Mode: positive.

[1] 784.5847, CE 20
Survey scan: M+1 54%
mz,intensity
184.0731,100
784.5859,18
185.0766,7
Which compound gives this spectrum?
C44H83NO8P+; most likely C44H82NO8P as [M+H]+. No structure assigned. Observed at 4.6 min.
Assigned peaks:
184.0731 C5H15NO4P+
784.5859 C44H83NO8P+ (precursor)

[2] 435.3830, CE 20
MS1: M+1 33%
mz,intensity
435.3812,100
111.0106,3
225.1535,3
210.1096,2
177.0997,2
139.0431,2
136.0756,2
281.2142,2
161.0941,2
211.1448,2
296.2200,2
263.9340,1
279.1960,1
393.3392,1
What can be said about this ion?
Mass differences fit C3H6 to 393.3392. Observed at 4.6 min.

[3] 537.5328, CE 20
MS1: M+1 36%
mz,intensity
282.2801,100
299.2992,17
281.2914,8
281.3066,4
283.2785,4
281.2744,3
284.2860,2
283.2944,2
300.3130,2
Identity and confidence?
[M+H]+ of C34H68N2O2; a weak lead is N-[2-(hexadecanoylamino)ethyl]hexadecanamide, CCCCCCCCCCCCCCCC(=O)NCCNC(=O)CCCCCCCCCCCCCCC or something close to it. Class: Fatty Acyls. Observed at 4.7 min.
Ranked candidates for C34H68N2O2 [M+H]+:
N-[2-(hexadecanoylamino)ethyl]hexadecanamide, CCCCCCCCCCCCCCCC(=O)NCCNC(=O)CCCCCCCCCCCCCCC (0.67)
other (0.33)
Assigned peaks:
282.2801 C18H36NO+

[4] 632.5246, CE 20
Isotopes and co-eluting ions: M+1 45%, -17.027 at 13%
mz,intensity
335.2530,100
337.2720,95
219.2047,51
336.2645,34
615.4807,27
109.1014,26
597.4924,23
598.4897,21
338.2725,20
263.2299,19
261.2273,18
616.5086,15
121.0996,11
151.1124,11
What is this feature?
Composition C39H70NO5+; not identified further. Class: Glycerolipids. Observed at 4.6 min.
Assigned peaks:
109.1014 C8H13+
121.0996 C9H13+
151.1124 C10H15O+
337.2720 C21H37O3+
597.4924 C39H65O4+ (loss of H2O + NH3)
598.4897 C38H64NO4+ (loss of CH6O)

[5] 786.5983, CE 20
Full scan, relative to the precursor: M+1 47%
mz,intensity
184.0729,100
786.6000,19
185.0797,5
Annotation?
Ion formula probably C44H85NO8P+. Class: Glycerophospholipids. Observed at 4.8 min.
Assigned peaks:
184.0729 C5H15NO4P+
185.0797 C9H13O4+
786.6000 C44H85NO8P+ (precursor)

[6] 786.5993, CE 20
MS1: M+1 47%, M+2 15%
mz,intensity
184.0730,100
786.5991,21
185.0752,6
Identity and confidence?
Ion formula probably C44H85NO8P+. Class: Glycerophospholipids. Observed at 4.7 min.
Assigned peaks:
184.0730 C5H15NO4P+
786.5991 C44H85NO8P+ (precursor)

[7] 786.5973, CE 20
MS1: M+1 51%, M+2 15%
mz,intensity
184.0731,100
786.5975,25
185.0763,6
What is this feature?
Composition C44H85NO8P+; not identified further. Class: Glycerophospholipids. A better scan would help confirm this. Observed at 4.7 min.
Assigned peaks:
184.0731 C5H15NO4P+
786.5975 C44H85NO8P+ (precursor)

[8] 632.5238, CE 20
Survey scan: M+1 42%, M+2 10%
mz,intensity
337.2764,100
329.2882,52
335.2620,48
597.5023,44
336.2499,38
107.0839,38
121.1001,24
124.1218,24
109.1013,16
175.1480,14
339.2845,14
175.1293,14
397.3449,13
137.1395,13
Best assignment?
Ion formula probably C39H70NO5+. Class: Glycerolipids. Observed at 4.6 min.
Assigned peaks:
107.0839 C8H11+
109.1013 C8H13+
121.1001 C9H13+
175.1480 C13H19+
336.2499 C20H34NO3+
397.3449 C28H45O+

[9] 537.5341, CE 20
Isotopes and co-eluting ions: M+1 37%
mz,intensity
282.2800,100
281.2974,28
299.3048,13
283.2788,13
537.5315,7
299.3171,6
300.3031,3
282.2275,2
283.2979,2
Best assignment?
[M+H]+ of C34H68N2O2; a weak lead is N-[2-(hexadecanoylamino)ethyl]hexadecanamide, CCCCCCCCCCCCCCCC(=O)NCCNC(=O)CCCCCCCCCCCCCCC or something close to it. Class: Fatty Acyls. Observed at 4.7 min.
Ranked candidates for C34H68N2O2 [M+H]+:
N-[2-(hexadecanoylamino)ethyl]hexadecanamide, CCCCCCCCCCCCCCCC(=O)NCCNC(=O)CCCCCCCCCCCCCCC (0.68)
other (0.32)
Assigned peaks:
281.2974 C18H37N2+
282.2800 C18H36NO+
299.3048 C18H39N2O+
537.5315 C34H69N2O2+ (precursor)

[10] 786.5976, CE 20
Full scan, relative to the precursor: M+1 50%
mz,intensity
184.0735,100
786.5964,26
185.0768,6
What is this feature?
Ion formula probably C44H85NO8P+. Class: Glycerophospholipids. Observed at 4.7 min.
Assigned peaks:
184.0735 C5H15NO4P+
786.5964 C44H85NO8P+ (precursor)

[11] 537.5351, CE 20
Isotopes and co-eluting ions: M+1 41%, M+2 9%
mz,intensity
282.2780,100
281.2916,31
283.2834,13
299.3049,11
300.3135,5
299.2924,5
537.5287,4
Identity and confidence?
[M+H]+ of C34H68N2O2; a weak lead is N-[2-(hexadecanoylamino)ethyl]hexadecanamide, CCCCCCCCCCCCCCCC(=O)NCCNC(=O)CCCCCCCCCCCCCCC or something close to it. Class: Fatty Acyls. Observed at 4.7 min.
Ranked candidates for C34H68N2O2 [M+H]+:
N-[2-(hexadecanoylamino)ethyl]hexadecanamide, CCCCCCCCCCCCCCCC(=O)NCCNC(=O)CCCCCCCCCCCCCCC (0.68)
other (0.32)
Assigned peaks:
282.2780 C18H36NO+
299.2924 C19H39O2+
299.3049 C18H39N2O+

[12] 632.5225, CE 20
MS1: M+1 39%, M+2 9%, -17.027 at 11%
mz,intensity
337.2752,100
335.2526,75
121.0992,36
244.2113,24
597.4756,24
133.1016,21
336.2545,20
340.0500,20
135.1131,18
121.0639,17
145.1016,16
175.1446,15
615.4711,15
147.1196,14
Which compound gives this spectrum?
C39H70NO5+; most likely C39H66O5 as [M+NH4]+. No structure assigned. Observed at 4.6 min.

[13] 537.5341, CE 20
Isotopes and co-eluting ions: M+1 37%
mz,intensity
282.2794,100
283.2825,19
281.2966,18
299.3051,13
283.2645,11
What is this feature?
[M+H]+ of C34H68N2O2; a weak lead is N-[2-(hexadecanoylamino)ethyl]hexadecanamide, CCCCCCCCCCCCCCCC(=O)NCCNC(=O)CCCCCCCCCCCCCCC or something close to it. Class: Fatty Acyls. Observed at 4.7 min.
Ranked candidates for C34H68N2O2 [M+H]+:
N-[2-(hexadecanoylamino)ethyl]hexadecanamide, CCCCCCCCCCCCCCCC(=O)NCCNC(=O)CCCCCCCCCCCCCCC (0.68)
other (0.32)
Assigned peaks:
281.2966 C18H37N2+
282.2794 C18H36NO+
283.2645 C18H35O2+
299.3051 C18H39N2O+

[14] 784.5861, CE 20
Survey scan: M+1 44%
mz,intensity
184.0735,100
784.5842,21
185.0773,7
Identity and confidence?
C44H83NO8P+; most likely C44H82NO8P as [M+H]+. No structure assigned. Observed at 4.5 min.
Assigned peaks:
184.0735 C5H15NO4P+
784.5842 C44H83NO8P+ (precursor)

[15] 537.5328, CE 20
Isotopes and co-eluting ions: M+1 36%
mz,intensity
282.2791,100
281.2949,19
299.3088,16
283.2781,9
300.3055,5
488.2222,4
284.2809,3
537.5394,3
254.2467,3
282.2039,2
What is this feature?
[M+H]+ of C34H68N2O2; a weak lead is N-[2-(hexadecanoylamino)ethyl]hexadecanamide, CCCCCCCCCCCCCCCC(=O)NCCNC(=O)CCCCCCCCCCCCCCC or something close to it. Class: Fatty Acyls. Observed at 4.7 min.
Ranked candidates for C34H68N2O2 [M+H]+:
N-[2-(hexadecanoylamino)ethyl]hexadecanamide, CCCCCCCCCCCCCCCC(=O)NCCNC(=O)CCCCCCCCCCCCCCC (0.68)
other (0.32)
Assigned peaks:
281.2949 C18H37N2+
282.2791 C18H36NO+
299.3088 C18H39N2O+
537.5394 C34H69N2O2+ (precursor)

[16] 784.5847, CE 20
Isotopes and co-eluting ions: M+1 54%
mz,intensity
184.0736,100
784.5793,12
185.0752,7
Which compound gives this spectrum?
C44H83NO8P+; most likely C44H82NO8P as [M+H]+. No structure assigned. Class: Glycerophospholipids. Observed at 4.6 min.
Assigned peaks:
184.0736 C5H15NO4P+
784.5793 C44H83NO8P+ (precursor)

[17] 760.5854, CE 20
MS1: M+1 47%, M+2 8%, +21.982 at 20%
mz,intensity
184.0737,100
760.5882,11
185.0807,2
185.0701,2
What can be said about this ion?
Likely the lipid PC 34:1 (C42H82NO8P, [M+H]+). Observed at 4.5 min.

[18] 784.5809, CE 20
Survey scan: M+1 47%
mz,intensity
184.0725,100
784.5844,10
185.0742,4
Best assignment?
C44H83NO8P+; most likely C44H82NO8P as [M+H]+. No structure assigned. Class: Glycerophospholipids. Observed at 4.6 min.
Assigned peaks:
184.0725 C5H15NO4P+
784.5844 C44H83NO8P+ (precursor)

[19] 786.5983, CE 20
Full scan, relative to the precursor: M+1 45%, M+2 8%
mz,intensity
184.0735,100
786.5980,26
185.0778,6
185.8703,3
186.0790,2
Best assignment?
Ion formula probably C44H85NO8P+. Class: Glycerophospholipids. Observed at 4.6 min.
Assigned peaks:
184.0735 C5H15NO4P+
786.5980 C44H85NO8P+ (precursor)

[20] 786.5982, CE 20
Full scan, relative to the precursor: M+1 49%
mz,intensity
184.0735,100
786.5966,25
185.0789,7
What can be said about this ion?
Composition C44H85NO8P+; not identified further. Class: Glycerophospholipids. A better scan would help confirm this. Observed at 4.7 min.
Assigned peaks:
184.0735 C5H15NO4P+
786.5966 C44H85NO8P+ (precursor)

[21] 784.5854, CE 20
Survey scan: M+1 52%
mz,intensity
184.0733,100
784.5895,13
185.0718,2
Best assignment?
C44H83NO8P+; most likely C44H82NO8P as [M+H]+. No structure assigned. Observed at 4.6 min.
Assigned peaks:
184.0733 C5H15NO4P+
784.5895 C44H83NO8P+ (precursor)

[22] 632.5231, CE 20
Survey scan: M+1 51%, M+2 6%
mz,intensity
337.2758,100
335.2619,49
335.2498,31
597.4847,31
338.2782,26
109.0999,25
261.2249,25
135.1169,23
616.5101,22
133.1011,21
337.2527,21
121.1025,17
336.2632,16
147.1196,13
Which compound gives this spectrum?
Composition C39H70NO5+; not identified further. Class: Glycerolipids. A better scan would help confirm this. Observed at 4.6 min.
Assigned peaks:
109.0999 C8H13+
121.1025 C9H13+
133.1011 C10H13+
135.1169 C10H15+
337.2527 C24H33O+
337.2758 C21H37O3+
597.4847 C39H65O4+ (loss of H2O + NH3)

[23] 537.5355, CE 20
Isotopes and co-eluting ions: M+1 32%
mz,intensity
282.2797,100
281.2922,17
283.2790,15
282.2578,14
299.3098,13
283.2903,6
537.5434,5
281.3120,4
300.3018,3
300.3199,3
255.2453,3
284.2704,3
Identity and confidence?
[M+H]+ of C34H68N2O2; a weak lead is N-[2-(hexadecanoylamino)ethyl]hexadecanamide, CCCCCCCCCCCCCCCC(=O)NCCNC(=O)CCCCCCCCCCCCCCC or something close to it. Class: Fatty Acyls. Observed at 4.7 min.
Ranked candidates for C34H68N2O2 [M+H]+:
N-[2-(hexadecanoylamino)ethyl]hexadecanamide, CCCCCCCCCCCCCCCC(=O)NCCNC(=O)CCCCCCCCCCCCCCC (0.67)
other (0.33)
Assigned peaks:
281.2922 C18H37N2+
282.2797 C18H36NO+

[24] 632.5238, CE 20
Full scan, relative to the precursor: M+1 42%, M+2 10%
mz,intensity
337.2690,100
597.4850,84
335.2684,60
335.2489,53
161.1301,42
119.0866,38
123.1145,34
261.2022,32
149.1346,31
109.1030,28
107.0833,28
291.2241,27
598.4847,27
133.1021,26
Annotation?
Ion formula probably C39H70NO5+. Some main peaks are unassigned, so the spectrum may be mixed. Observed at 4.6 min.

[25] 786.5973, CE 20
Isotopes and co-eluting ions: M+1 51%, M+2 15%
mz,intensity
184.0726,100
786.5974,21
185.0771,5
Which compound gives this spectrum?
Ion formula probably C44H85NO8P+. Class: Glycerophospholipids. Observed at 4.7 min.
Assigned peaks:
184.0726 C5H15NO4P+
786.5974 C44H85NO8P+ (precursor)

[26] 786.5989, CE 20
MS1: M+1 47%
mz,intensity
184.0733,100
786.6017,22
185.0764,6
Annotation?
Composition C44H85NO8P+; not identified further. Class: Glycerophospholipids. A better scan would help confirm this. Observed at 4.6 min.
Assigned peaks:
184.0733 C5H15NO4P+
786.6017 C44H85NO8P+ (precursor)

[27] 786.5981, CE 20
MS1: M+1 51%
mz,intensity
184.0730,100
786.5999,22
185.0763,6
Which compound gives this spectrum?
Composition C44H85NO8P+; not identified further. Class: Glycerophospholipids. A better scan would help confirm this. Observed at 4.7 min.
Assigned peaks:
184.0730 C5H15NO4P+
786.5999 C44H85NO8P+ (precursor)

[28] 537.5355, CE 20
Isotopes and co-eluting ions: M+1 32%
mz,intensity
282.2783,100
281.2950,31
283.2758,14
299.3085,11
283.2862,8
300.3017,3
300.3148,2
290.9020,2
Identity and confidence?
[M+H]+ of C34H68N2O2; a weak lead is N-[2-(hexadecanoylamino)ethyl]hexadecanamide, CCCCCCCCCCCCCCCC(=O)NCCNC(=O)CCCCCCCCCCCCCCC or something close to it. Class: Fatty Acyls. Observed at 4.7 min.
Ranked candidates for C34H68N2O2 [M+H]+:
N-[2-(hexadecanoylamino)ethyl]hexadecanamide, CCCCCCCCCCCCCCCC(=O)NCCNC(=O)CCCCCCCCCCCCCCC (0.68)
other (0.32)
Assigned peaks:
281.2950 C18H37N2+
282.2783 C18H36NO+
283.2758 C17H35N2O+
299.3085 C18H39N2O+

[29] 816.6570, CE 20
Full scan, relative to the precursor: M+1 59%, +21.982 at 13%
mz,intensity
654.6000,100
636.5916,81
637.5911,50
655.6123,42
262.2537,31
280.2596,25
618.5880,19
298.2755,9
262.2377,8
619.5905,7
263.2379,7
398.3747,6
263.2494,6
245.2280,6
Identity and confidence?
A weak lead: HexCer 40:1;O4, C46H89NO10, [M+H]+. Observed at 4.8 min.
Assigned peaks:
245.2280 C18H29+
262.2377 C14H32NO3+
262.2537 C18H32N+
263.2379 C18H31O+
298.2755 C18H36NO2+
618.5880 C40H76NO3+ (loss of C6H14O7)
636.5916 C40H78NO4+ (loss of C6H12O6)
637.5911 C44H77O2+ (loss of C2H13NO8)
654.6000 C40H80NO5+ (loss of C6H10O5)

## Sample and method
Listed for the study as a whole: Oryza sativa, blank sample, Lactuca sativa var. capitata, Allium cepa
Acquired on: Waters Xevo G2 Q-Tof
This injection: organism: Actinidia deliciosa; tissue: pericarp
Project: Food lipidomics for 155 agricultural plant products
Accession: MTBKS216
